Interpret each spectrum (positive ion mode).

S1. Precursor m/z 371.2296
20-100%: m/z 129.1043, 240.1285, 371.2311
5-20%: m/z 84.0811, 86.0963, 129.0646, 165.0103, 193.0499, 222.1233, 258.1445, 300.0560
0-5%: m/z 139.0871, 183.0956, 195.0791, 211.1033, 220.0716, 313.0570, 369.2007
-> Ion formula C17H31N4O5+; adduct and structure open. A better scan would help confirm this. RT = 2.4 min

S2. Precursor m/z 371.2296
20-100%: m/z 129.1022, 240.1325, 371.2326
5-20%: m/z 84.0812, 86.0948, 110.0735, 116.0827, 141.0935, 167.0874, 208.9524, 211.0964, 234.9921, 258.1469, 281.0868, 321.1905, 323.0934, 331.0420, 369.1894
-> Low-mass fragments fit 129.1022 C6H13N2O+, 84.0812 C5H10N+. RT = 2.2 min

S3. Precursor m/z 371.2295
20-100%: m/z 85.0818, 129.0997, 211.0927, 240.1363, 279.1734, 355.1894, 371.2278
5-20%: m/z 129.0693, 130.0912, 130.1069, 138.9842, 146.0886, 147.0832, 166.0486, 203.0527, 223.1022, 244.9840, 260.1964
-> Ion formula C17H31N4O5+; adduct and structure open. A better scan would help confirm this. RT = 2.3 min

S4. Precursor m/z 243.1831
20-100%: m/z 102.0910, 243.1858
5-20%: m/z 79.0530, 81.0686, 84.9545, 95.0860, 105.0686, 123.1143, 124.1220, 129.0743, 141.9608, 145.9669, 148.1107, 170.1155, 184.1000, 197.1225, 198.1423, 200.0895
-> Low-mass fragments fit 95.0860 C7H11+. RT = 2.3 min

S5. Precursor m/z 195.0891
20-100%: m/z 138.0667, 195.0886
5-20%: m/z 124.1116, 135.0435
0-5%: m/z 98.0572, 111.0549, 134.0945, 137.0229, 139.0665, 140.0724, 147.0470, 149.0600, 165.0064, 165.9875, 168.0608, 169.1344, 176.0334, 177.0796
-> Neutral losses: H2O to 177.0796. RT = 2.3 min

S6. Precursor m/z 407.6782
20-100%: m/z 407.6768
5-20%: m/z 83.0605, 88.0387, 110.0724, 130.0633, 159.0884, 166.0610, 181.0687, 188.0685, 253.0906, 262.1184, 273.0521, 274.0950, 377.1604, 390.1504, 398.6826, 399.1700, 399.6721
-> Low-mass fragments fit 88.0387 C3H6NO2+, 83.0605 C4H7N2+. RT = 2.2 min

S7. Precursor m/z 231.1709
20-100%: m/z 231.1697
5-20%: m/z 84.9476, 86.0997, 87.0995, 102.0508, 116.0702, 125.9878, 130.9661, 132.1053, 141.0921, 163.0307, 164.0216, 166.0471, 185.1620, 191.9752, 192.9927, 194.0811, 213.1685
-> Ion formula probably C11H23N2O3+. A better scan would help confirm this. RT = 2.2 min

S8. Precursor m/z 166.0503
20-100%: m/z 122.0599 [C7H8NO+ (loss of CO2)], 166.0501 [precursor]
5-20%: m/z 77.0385 [C6H5+ (loss of C2H3NO3)], 84.9593, 94.0642 [C6H8N+ (loss of C2O3)], 120.0786, 148.0390 [C8H6NO2+ (loss of H2O)]
0-5%: m/z 82.0307, 95.0518, 104.0484, 105.0421, 120.0448, 121.0850, 122.0311, 126.0162, 147.0748, 149.1135, 153.0485
-> C8H8NO3+; most likely C8H7NO3 as [M+H]+. No structure assigned. A better scan would help confirm this. Confidence 0.90. RT = 2.3 min

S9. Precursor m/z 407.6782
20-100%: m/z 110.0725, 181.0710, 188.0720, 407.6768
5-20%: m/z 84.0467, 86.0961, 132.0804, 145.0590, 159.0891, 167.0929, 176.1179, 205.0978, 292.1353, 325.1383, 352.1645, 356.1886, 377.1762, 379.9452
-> Low-mass fragments fit 167.0929 C7H11N4O+, 132.0804 C9H10N+, 86.0961 C5H12N+. RT = 2.2 min

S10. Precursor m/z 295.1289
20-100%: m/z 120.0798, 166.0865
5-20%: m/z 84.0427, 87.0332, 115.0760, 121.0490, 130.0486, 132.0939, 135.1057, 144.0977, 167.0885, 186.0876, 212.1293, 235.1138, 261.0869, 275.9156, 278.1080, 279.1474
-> Tentatively Glutamylphenylalanine, NC(CCC(=O)NC(Cc1ccccc1)C(=O)O)C(=O)O (C14H18N2O5, [M+H]+). RT = 2.3 min

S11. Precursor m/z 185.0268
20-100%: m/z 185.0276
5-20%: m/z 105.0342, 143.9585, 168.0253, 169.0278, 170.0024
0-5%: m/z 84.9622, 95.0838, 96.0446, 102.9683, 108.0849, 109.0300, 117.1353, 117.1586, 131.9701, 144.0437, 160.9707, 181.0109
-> Unknown. RT = 2.3 min

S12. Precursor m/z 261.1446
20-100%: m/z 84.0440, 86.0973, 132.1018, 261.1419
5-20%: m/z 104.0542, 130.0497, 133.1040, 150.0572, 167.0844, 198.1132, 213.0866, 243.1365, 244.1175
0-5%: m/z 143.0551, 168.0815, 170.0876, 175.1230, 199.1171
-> Neutral losses: NH3 to 244.1175, C5H7NO3 to 132.1018. Low-mass fragments fit 132.1018 C6H14NO2+, 130.0497 C5H8NO3+, 84.0440 C4H6NO+. RT = 2.2 min

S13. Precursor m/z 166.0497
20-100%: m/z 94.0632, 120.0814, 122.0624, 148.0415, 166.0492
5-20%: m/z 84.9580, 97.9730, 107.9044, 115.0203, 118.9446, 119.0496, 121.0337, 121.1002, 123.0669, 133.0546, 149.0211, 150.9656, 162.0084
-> Ion formula probably C8H8NO3+. Much of the strong signal is not assigned to this ion. RT = 2.2 min

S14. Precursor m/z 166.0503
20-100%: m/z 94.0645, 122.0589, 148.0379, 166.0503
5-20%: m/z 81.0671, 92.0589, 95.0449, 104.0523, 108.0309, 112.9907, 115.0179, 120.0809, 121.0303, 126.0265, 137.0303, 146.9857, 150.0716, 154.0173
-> C8H8NO3+; most likely C8H7NO3 as [M+H]+. No structure assigned. RT = 2.3 min

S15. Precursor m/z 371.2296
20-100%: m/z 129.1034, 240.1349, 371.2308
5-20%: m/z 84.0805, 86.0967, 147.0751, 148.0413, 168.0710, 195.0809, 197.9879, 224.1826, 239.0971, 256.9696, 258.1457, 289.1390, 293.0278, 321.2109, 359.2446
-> Ion formula C17H31N4O5+; adduct and structure open. A better scan would help confirm this. RT = 2.4 min

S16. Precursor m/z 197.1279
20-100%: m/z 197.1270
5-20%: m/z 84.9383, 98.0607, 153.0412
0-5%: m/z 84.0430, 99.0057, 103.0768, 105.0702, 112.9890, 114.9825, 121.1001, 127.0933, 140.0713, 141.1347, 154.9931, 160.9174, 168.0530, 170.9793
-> Low-mass fragments fit 140.0713 C7H10NO2+, 105.0702 C8H9+. RT = 2.3 min

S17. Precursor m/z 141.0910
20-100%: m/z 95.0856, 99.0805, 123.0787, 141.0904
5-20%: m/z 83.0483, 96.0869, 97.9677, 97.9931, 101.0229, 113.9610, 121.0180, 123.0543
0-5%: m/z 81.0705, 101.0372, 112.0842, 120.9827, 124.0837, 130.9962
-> Ion formula C8H13O2+; adduct and structure open. RT = 2.2 min

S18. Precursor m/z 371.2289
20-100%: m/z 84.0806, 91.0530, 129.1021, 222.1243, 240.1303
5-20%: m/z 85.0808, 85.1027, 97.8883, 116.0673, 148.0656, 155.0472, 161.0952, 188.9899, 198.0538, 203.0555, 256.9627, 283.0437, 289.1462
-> Low-mass fragments fit 129.1021 C6H13N2O+, 84.0806 C5H10N+. RT = 2.3 min

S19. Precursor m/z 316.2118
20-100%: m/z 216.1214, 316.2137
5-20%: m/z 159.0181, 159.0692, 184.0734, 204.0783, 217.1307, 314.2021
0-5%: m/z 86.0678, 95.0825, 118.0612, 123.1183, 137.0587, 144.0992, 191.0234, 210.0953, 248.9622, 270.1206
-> Ion formula C16H30NO5+; adduct and structure open. A better scan would help confirm this. RT = 2.4 min

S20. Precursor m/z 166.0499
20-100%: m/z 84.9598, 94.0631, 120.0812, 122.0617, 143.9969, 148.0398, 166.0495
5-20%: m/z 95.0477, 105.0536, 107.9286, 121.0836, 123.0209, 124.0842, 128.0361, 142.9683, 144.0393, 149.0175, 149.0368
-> C8H8NO3+; most likely C8H7NO3 as [M+H]+. No structure assigned. Much of the strong signal is not assigned to this ion. RT = 2.2 min

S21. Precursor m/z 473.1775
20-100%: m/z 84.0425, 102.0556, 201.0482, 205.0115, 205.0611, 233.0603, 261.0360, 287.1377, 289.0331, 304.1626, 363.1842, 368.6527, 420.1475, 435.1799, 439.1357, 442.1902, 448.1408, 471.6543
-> Low-mass fragments fit 102.0556 C4H8NO2+. RT = 2.3 min

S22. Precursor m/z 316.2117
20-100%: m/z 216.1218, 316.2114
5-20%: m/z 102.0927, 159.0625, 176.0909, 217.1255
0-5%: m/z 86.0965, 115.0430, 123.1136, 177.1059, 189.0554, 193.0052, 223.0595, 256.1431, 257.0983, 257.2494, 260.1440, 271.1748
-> Ion formula probably C16H30NO5+. A better scan would help confirm this. RT = 2.4 min

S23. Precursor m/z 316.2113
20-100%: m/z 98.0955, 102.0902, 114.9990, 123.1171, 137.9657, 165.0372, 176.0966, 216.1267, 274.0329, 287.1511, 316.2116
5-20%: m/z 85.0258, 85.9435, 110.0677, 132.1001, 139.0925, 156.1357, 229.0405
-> Ion formula probably C16H30NO5+. A better scan would help confirm this. Much of the strong signal is not assigned to this ion. RT = 2.2 min

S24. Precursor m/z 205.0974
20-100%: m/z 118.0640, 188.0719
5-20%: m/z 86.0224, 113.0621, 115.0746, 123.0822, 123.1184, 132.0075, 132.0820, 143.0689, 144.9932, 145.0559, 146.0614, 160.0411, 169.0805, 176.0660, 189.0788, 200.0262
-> Ion formula C11H13N2O2+; adduct and structure open. RT = 2.2 min

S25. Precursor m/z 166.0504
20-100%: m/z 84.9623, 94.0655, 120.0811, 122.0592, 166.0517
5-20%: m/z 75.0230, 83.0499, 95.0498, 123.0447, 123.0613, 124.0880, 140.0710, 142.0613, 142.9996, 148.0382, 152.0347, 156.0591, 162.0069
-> Neutral losses: HNCO to 123.0447. Low-mass fragments fit 123.0447 C7H7O2+, 94.0655 C6H8N+. RT = 2.2 min

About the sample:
Organism: Homo sapiens
Instrument: maXis 4G
Preparation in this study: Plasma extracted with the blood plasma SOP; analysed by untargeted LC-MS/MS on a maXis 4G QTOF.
Clinical group: healthy
Material: blood plasma
Project: Nobel twin study blood plasma
MassIVE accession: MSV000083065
